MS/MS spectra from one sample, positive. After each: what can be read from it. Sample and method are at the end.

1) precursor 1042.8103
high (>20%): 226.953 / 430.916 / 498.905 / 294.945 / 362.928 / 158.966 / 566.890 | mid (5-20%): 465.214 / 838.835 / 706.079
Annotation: Reads as salt cluster ion (C12H19O31P2Na14+). A better scan would help confirm this. It comes off at 13.3 min.

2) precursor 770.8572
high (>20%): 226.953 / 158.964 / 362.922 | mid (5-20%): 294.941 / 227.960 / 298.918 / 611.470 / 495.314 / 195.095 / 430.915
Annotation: Reads as salt cluster ion (C11H7O18F6Na10+). A better scan would help confirm this. It comes off at 13.4 min.

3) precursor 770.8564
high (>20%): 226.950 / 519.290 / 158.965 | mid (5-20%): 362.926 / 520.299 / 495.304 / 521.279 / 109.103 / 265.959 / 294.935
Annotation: Reads as salt cluster ion (C11H7O18F6Na10+). A better scan would help confirm this. It comes off at 13.5 min.

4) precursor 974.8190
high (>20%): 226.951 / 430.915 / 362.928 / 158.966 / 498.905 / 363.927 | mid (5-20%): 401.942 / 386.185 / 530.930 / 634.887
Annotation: Ion formula probably C63H108NO6+. Some main peaks are unassigned, so the spectrum may be mixed. It comes off at 13.5 min.

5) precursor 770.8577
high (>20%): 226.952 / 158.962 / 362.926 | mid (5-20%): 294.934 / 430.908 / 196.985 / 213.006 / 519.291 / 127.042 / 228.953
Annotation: Reads as salt cluster ion (C11H7O18F6Na10+). A better scan would help confirm this. It comes off at 13.5 min.

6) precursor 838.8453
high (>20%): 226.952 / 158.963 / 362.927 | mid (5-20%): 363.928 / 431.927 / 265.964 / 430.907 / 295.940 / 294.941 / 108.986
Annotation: Reads as salt cluster ion (C12H12O24Na13+). A better scan would help confirm this. It comes off at 13.6 min.

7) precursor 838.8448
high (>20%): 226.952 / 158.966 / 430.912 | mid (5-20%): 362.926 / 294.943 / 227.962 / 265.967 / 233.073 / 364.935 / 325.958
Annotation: Reads as salt cluster ion (C12H12O24Na13+). A better scan would help confirm this. It comes off at 13.6 min.

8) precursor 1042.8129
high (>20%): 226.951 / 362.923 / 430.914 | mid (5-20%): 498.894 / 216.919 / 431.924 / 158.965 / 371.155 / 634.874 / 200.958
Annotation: Ion formula probably C64H109NNaO8+. This ion alone may not settle the call. Some main peaks are unassigned, so the spectrum may be mixed. It comes off at 13.6 min.

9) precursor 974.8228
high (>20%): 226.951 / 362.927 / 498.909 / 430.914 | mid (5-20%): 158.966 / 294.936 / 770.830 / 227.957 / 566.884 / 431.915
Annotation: Ion formula probably C63H108NO6+. A better scan would help confirm this. Some main peaks are unassigned, so the spectrum may be mixed. It comes off at 13.8 min.

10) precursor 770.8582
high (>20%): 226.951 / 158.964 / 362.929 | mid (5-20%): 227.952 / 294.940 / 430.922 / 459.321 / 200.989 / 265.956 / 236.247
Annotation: Reads as salt cluster ion (C11H7O18F6Na10+). A better scan would help confirm this. It comes off at 13.8 min.

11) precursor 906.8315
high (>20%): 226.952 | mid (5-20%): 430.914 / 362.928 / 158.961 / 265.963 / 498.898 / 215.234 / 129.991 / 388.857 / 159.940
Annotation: Reads as salt cluster ion (C13H13O26Na14+). A better scan would help confirm this. It comes off at 13.8 min.

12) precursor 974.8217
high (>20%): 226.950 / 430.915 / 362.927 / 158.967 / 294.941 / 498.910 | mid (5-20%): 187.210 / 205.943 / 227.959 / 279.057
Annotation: Ion formula probably C63H108NO6+. A better scan would help confirm this. Some main peaks are unassigned, so the spectrum may be mixed. It comes off at 13.8 min.

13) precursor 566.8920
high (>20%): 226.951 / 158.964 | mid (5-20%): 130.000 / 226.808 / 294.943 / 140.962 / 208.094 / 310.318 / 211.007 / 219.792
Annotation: Reads as salt cluster ion (C8O8F12Na5+). A better scan would help confirm this. It comes off at 13.8 min.

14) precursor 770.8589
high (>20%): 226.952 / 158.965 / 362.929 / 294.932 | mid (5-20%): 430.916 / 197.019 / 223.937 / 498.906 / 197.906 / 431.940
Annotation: Reads as salt cluster ion (C11H7O18F6Na10+). A better scan would help confirm this. It comes off at 13.8 min.

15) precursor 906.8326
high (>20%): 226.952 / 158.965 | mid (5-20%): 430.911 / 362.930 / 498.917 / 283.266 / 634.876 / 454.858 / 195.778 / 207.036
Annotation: Reads as salt cluster ion (C13H13O26Na14+). A better scan would help confirm this. It comes off at 13.8 min.

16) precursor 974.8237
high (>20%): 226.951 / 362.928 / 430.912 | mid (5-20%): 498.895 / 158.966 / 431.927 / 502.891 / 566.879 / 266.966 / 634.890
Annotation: Ion formula probably C63H108NO6+. A better scan would help confirm this. Some main peaks are unassigned, so the spectrum may be mixed. It comes off at 13.8 min.

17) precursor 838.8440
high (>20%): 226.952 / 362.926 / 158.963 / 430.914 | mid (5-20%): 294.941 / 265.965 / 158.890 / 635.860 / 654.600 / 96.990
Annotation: Reads as salt cluster ion (C12H8O20F6Na11+). A better scan would help confirm this. It comes off at 13.8 min.

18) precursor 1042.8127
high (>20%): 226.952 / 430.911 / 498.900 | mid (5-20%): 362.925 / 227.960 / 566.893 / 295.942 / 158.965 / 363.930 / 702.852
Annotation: Ion formula probably C64H109NNaO8+. This ion alone may not settle the call. Some main peaks are unassigned, so the spectrum may be mixed. It comes off at 13.8 min.

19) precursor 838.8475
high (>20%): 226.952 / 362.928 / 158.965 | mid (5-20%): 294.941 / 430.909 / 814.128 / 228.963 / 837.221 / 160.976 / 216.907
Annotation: Reads as salt cluster ion (C12H12O24Na13+). A better scan would help confirm this. It comes off at 13.9 min.

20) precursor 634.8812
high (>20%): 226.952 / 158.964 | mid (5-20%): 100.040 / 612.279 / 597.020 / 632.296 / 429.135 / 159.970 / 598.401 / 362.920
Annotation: Likely inorganic or metal-containing ion. A better scan would help confirm this. It comes off at 13.9 min.

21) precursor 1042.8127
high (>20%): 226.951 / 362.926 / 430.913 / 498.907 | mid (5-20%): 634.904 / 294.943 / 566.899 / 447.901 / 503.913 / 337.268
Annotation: Ion formula probably C64H109NNaO8+. This ion alone may not settle the call. Some main peaks are unassigned, so the spectrum may be mixed. It comes off at 13.9 min.

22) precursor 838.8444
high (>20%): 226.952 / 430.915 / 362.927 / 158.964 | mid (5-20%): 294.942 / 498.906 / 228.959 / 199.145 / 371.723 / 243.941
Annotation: Reads as salt cluster ion (C12H12O24Na13+). It comes off at 13.9 min.

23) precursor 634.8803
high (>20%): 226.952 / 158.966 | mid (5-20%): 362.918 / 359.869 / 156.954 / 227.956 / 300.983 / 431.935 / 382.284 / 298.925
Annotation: Likely inorganic or metal-containing ion. It comes off at 13.9 min.

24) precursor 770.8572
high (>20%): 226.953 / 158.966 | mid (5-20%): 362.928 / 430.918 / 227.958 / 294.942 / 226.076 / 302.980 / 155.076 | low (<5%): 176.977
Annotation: Reads as salt cluster ion (C11H7O18F6Na10+). It comes off at 14.0 min.

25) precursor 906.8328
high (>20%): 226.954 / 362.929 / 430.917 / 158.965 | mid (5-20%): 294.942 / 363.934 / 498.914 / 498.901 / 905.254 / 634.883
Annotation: Reads as salt cluster ion (C13H13O26Na14+). It comes off at 14.0 min.

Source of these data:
Species: Psychotria acuminata
Mass spectrometer: impact
Study design: Leaf extracts of several Rubiaceae species (Psychotria, Palicourea, Coussarea) were profiled by LC-MS for metabolite comparison across species. Samples were run at different dilutions with several biological replicates per species.
Preparation in this study: Plant extracts analysed at 10x, 20x or 100x dilution by LC-MS/MS on a Bruker impact QTOF.
Dose: 10x dilution
Material: plant extract
Title: Psychotria Plant Extracts
Accession: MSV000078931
